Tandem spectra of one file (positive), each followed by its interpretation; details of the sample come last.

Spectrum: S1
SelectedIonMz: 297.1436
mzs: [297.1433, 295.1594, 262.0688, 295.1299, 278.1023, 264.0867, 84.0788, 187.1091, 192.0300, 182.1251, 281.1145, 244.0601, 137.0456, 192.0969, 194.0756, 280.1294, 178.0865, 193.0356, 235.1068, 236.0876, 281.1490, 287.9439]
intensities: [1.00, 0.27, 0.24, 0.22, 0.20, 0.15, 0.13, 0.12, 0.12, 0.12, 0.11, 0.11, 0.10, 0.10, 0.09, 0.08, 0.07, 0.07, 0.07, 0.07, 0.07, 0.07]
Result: Ion formula C14H21N2O5+; adduct and structure open. This scan alone may not settle the call. tR 1.6 min.

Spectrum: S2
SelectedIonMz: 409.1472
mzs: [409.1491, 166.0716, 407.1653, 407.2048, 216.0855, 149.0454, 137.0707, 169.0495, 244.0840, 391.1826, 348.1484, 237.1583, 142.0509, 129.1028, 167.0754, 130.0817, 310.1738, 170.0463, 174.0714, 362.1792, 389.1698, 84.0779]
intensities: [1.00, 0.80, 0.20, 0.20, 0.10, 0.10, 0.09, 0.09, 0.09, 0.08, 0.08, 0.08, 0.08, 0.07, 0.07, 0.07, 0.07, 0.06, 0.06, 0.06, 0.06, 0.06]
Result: Low-mass fragments fit 166.0716 C6H8N5O+, 137.0707 C7H9N2O+. No confident formula. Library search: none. tR 1.6 min.

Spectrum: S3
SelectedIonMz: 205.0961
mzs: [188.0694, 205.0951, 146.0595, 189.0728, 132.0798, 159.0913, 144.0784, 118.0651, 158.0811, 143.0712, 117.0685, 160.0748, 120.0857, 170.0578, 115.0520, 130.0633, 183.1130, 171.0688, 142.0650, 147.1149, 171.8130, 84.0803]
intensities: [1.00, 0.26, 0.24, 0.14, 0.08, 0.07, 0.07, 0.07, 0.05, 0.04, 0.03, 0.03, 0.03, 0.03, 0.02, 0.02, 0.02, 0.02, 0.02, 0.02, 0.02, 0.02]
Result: Likely Tryptophan, NC(Cc1c[nH]c2ccccc12)C(=O)O (C11H12N2O2, [M+H]+). Confidence 0.82. tR 1.6 min.
Assigned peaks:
- m/z 118.0651 C8H8N+ from *c1c[nH]c2ccccc12
- m/z 132.0798 C9H10N+ from *Cc1c[nH]c2ccccc12
- m/z 146.0595 C9H8NO+ (C2H5NO lost)
- m/z 159.0913 C10H11N2+ tryptophan immonium
- m/z 188.0694 C11H10NO2+ (NH3 lost)
- m/z 205.0951 precursor
Chance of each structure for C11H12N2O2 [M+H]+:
- Tryptophan, NC(Cc1c[nH]c2ccccc12)C(=O)O 0.82
- other 0.18

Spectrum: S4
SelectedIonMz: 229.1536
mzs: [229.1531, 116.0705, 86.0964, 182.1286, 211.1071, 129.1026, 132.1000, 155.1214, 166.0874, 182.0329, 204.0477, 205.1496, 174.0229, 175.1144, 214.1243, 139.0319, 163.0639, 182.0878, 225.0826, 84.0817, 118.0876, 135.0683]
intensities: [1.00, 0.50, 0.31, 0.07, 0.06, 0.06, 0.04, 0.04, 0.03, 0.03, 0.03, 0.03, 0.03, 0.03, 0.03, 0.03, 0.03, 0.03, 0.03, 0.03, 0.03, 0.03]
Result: Likely formula C11H20N2O3 ([M+H]+, ion C11H21N2O3+). Likely class: Carboxylic acids and derivatives. Confidence 0.85. tR 1.6 min.
Assigned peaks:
- m/z 86.0964 C5H12N+ (C6H9NO3 lost)
- m/z 116.0705 C5H10NO2+ (C6H11NO lost)
- m/z 129.1026 C6H13N2O+ (C5H8O2 lost)
- m/z 229.1531 precursor
Chance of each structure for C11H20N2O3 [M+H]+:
- H-Ile-Pro-OH, CCC(C)C(N)C(=O)N1CCCC1C(=O)O 0.14
- Leucylproline, CC(C)CC(N)C(=O)N1CCCC1C(=O)O 0.12
- other 0.74

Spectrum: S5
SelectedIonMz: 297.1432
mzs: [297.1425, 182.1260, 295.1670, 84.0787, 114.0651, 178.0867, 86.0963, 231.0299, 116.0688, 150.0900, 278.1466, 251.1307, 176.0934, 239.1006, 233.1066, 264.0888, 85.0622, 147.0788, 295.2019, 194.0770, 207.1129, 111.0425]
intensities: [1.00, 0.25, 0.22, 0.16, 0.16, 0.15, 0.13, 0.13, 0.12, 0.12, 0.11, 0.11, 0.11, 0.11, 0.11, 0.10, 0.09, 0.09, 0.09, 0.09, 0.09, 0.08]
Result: Ion formula C14H21N2O5+; adduct and structure open. This scan alone may not settle the call. tR 1.6 min.

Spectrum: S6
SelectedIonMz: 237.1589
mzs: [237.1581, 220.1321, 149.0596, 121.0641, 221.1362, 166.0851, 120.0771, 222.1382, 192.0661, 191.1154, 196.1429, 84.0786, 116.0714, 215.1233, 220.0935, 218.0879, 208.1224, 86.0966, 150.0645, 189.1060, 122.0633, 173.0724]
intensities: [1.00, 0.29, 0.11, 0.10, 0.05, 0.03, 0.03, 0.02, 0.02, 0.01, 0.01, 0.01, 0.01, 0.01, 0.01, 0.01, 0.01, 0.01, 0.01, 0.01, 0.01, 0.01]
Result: Tentatively N-(4-aminobutyl)-3-(2-hydroxyphenyl)propanamide, NCCCCNC(=O)CCc1ccccc1O (C13H20N2O2, [M+H]+). This scan alone may not settle the call. Confidence 0.58. tR 1.6 min.
Assigned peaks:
- m/z 121.0641 C8H9O+ (C5H12N2O lost)
- m/z 149.0596 C9H9O2+ (C4H12N2 lost)
- m/z 166.0851 C9H12NO2+ (C4H9N lost)
- m/z 220.1321 C13H18NO2+ (NH3 lost)
- m/z 237.1581 precursor
Chance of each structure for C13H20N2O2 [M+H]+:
- N-(4-aminobutyl)-3-(2-hydroxyphenyl)propanamide, NCCCCNC(=O)CCc1ccccc1O 0.58
- N-(4-aminobutyl)-3-(4-hydroxyphenyl)propanimidic acid, NCCCCNC(=O)CCc1ccc(O)cc1 0.04
- other 0.38

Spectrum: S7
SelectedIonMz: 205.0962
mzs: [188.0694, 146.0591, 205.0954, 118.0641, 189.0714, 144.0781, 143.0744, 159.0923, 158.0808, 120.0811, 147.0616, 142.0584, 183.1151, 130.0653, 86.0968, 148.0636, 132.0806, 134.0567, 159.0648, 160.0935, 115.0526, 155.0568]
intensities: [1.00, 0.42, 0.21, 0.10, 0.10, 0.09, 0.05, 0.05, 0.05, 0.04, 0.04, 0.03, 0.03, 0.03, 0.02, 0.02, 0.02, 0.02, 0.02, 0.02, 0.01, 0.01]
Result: Likely Tryptophan, NC(Cc1c[nH]c2ccccc12)C(=O)O (C11H12N2O2, [M+H]+). This scan alone may not settle the call. Confidence 0.87. tR 1.6 min.
Assigned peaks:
- m/z 118.0641 C8H8N+ from *c1c[nH]c2ccccc12
- m/z 120.0811 C8H10N+ (C3H3NO2 lost)
- m/z 146.0591 C9H8NO+ (C2H5NO lost)
- m/z 188.0694 C11H10NO2+ (NH3 lost)
- m/z 205.0954 precursor
Chance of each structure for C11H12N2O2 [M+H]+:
- Tryptophan, NC(Cc1c[nH]c2ccccc12)C(=O)O 0.87
- other 0.13

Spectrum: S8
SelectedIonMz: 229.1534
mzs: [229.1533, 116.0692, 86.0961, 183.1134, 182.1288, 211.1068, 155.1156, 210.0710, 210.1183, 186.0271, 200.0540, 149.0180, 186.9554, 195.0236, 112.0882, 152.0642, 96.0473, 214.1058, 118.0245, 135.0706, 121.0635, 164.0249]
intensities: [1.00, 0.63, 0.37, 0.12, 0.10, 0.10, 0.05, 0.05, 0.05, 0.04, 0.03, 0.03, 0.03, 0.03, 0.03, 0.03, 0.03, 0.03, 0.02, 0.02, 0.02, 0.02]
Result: Ion formula probably C11H21N2O3+. Confidence 0.57. tR 1.6 min.
Assigned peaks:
- m/z 86.0961 C5H12N+ (C6H9NO3 lost)
- m/z 116.0692 C5H10NO2+ (C6H11NO lost)
- m/z 229.1533 precursor
Chance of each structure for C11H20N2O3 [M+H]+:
- H-Ile-Pro-OH, CCC(C)C(N)C(=O)N1CCCC1C(=O)O 0.14
- Leucylproline, CC(C)CC(N)C(=O)N1CCCC1C(=O)O 0.10
- other 0.76

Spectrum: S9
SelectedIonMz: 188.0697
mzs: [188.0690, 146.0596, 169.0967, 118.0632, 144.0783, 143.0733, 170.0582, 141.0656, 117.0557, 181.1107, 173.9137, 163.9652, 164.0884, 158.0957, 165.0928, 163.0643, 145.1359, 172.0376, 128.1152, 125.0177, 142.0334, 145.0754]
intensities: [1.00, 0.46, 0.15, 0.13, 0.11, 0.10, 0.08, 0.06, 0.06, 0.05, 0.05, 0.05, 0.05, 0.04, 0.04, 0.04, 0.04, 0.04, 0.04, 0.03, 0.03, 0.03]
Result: Ion formula C11H10NO2+; adduct and structure open. tR 1.6 min.

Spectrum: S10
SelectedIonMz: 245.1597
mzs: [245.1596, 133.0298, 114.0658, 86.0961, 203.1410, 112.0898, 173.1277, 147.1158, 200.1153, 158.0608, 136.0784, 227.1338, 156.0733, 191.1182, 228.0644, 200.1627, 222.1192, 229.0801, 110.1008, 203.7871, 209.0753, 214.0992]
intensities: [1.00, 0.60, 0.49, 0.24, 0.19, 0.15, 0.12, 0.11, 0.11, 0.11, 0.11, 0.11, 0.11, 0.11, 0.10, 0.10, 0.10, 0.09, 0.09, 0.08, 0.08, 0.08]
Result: Ion formula C10H21N4O3+; adduct and structure open. This scan alone may not settle the call. tR 1.6 min.

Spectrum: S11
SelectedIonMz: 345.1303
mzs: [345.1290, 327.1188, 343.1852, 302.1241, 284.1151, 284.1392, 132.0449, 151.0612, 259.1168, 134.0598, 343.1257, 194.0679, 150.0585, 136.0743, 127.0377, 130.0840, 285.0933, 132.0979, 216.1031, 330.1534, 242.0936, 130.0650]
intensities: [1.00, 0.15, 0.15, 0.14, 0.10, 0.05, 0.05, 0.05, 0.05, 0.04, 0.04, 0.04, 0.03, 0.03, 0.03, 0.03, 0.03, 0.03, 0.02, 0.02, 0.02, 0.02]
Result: Losses from the precursor: H2O to 327.1188, HNCO to 302.1241. Low-mass fragments fit 130.0650 C9H8N+. Possible markers: 130.0650 (indole methylene). No confident formula. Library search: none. tR 1.6 min.

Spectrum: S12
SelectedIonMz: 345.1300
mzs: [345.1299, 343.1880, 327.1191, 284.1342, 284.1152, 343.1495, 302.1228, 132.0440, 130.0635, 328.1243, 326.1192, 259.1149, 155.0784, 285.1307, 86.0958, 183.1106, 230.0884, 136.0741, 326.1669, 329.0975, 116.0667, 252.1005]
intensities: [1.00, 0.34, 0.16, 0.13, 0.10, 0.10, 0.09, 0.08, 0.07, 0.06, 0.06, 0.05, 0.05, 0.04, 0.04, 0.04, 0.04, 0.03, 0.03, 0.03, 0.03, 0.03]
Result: Losses from the precursor: H2O to 327.1191, HNCO to 302.1228. Low-mass fragments fit 86.0958 C5H12N+. No confident formula. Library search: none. tR 1.7 min.

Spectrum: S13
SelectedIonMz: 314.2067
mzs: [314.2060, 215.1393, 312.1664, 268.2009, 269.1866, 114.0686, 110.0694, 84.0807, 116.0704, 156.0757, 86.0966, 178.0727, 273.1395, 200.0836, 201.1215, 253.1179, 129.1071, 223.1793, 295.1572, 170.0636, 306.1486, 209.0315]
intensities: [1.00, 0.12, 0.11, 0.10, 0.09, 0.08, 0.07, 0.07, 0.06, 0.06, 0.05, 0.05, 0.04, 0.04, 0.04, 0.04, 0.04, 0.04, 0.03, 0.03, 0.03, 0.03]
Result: Ion formula probably C15H28N3O4+. This ion alone may not settle the call. tR 1.7 min.

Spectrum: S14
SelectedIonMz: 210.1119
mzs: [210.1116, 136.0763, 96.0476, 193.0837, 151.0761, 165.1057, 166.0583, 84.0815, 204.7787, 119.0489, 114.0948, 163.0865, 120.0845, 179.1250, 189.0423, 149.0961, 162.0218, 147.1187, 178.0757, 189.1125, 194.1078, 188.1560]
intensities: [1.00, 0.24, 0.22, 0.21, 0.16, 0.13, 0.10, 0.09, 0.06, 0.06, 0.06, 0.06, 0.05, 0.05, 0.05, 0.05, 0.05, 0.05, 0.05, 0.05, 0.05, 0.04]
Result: Ion formula C11H16NO3+; adduct and structure open. tR 1.7 min.

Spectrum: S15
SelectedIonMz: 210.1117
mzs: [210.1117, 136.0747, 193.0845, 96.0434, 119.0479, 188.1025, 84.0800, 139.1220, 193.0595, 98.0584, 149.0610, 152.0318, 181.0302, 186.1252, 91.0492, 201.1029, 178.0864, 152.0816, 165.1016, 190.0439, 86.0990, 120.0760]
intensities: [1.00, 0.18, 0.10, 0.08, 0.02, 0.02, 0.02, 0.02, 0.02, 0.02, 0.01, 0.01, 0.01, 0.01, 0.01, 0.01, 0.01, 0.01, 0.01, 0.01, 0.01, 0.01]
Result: Likely formula C11H15NO3 ([M+H]+, ion C11H16NO3+). Confidence 0.87. tR 1.7 min.
Assigned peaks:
- m/z 84.0800 C5H10N+ (C6H6O3 lost)
- m/z 96.0434 C5H6NO+ (C6H10O2 lost)
- m/z 119.0479 C8H7O+ (C3H9NO2 lost)
- m/z 136.0747 C8H10NO+ (C3H6O2 lost)
- m/z 193.0845 C11H13O3+ (NH3 lost)
- m/z 210.1117 precursor
Chance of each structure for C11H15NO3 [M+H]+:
- Tyrosine ethyl ester, CCOC(=O)C(N)Cc1ccc(O)cc1 0.26
- other 0.74

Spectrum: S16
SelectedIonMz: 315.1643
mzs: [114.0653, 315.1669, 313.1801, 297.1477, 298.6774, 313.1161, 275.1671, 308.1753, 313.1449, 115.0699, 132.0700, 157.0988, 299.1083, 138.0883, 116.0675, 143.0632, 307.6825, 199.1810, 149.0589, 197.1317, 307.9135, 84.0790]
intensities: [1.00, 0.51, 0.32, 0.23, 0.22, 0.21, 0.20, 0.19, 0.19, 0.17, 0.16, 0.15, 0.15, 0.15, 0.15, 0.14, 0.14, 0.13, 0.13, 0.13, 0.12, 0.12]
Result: Low-mass fragments fit 114.0653 C4H8N3O+. No confident formula. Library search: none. tR 1.7 min.

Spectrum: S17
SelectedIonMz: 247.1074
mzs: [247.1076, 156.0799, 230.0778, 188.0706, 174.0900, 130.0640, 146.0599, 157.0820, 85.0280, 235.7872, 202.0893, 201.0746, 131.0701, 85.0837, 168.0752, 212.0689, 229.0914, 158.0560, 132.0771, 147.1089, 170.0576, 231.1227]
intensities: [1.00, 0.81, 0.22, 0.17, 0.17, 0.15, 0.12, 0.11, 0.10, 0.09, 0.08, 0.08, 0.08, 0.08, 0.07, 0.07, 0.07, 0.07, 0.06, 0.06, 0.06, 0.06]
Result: Ion formula C13H15N2O3+; adduct and structure open. This scan alone may not settle the call. Confidence 0.97. tR 1.7 min.
Assigned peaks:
- m/z 85.0280 C4H5O2+ (C9H10N2O lost)
- m/z 130.0640 C9H8N+ (C4H7NO3 lost)
- m/z 131.0701 C6H11O3+ (C7H4N2 lost)
- m/z 146.0599 C9H8NO+ (C4H7NO2 lost)
- m/z 156.0799 C11H10N+ (C2H5NO3 lost)
- m/z 174.0900 C11H12NO+ (C2H3NO2 lost)
- m/z 188.0706 C11H10NO2+ (C2H5NO lost)
- m/z 212.0689 C13H10NO2+ (H2O + NH3 lost)
- m/z 247.1076 precursor

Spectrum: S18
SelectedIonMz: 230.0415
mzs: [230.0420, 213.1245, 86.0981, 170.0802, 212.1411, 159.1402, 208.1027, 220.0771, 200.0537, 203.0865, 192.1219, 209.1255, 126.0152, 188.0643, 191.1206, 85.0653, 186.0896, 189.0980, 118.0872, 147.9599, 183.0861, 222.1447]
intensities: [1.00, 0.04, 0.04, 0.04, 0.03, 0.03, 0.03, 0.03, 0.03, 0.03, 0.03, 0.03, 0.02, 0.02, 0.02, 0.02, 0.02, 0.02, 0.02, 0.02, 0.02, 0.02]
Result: Ion formula C10H9NNaO4+; adduct and structure open. This ion alone may not settle the call. tR 1.8 min.

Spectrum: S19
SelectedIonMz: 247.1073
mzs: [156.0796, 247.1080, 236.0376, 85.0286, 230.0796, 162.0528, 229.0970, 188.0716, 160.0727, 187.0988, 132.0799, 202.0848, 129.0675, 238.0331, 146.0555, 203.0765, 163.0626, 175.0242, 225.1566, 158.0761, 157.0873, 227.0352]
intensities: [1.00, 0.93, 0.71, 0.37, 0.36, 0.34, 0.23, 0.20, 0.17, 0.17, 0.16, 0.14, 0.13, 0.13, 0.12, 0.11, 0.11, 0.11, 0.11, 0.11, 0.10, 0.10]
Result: Losses from the precursor: NH3 to 230.0796, H2O to 229.0970, CH3NO to 202.0848. Low-mass fragments fit 156.0796 C11H10N+, 132.0799 C9H10N+, 85.0286 C4H5O2+. No confident formula. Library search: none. tR 1.8 min.

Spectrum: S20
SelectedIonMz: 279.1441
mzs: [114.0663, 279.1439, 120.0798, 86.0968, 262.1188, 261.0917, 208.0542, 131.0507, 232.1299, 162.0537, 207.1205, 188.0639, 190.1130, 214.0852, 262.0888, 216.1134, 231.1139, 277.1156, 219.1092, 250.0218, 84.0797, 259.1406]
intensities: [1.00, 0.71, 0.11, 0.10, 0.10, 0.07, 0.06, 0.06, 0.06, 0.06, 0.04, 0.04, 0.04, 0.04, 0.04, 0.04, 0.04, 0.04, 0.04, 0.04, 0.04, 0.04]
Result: Ion formula probably C13H19N4O3+. Confidence 0.60. tR 1.8 min.
Assigned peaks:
- m/z 86.0968 C5H12N+ (C8H7N3O3 lost)
- m/z 114.0663 C4H8N3O+ (C9H11NO2 lost)
- m/z 120.0798 C8H10N+ (C5H9N3O3 lost)
- m/z 162.0537 C9H8NO2+ (C4H11N3O lost)
- m/z 279.1439 precursor

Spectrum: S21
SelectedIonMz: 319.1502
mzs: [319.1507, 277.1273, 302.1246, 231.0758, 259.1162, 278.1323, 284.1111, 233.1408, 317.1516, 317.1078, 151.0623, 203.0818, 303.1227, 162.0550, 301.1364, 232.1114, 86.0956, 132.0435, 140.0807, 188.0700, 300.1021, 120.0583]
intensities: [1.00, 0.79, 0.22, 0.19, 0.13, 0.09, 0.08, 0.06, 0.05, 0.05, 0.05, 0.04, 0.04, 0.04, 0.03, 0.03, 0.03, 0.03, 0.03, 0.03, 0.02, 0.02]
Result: Tentative formulas, best first: C13H23N2O7+, score 0.51. Assuming C13H23N2O7+: main product ions: 284.1111 C13H18NO6+, 277.1273 C12H21O7+, 259.1162 C12H19O6+, 231.0758 C12H11N2O3+, 162.0550 C9H8NO2+, 86.0956 C5H12N+. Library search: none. tR 1.8 min.

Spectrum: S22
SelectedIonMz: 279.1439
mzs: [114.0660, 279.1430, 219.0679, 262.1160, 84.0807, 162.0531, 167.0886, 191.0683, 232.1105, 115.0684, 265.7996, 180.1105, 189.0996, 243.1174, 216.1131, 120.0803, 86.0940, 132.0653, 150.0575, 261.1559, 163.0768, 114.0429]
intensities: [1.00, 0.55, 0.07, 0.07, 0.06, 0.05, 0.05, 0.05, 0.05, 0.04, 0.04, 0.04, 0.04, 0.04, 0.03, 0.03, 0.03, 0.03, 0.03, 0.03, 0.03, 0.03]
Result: Ion formula probably C13H19N4O3+. Confidence 0.68. tR 1.8 min.
Assigned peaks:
- m/z 84.0807 C5H10N+ (C8H9N3O3 lost)
- m/z 114.0660 C4H8N3O+ (C9H11NO2 lost)
- m/z 279.1430 precursor

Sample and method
Sample origin: Mus musculus
MS platform: maXis
Material: feces
Treatment: saline, Streptococcus
Data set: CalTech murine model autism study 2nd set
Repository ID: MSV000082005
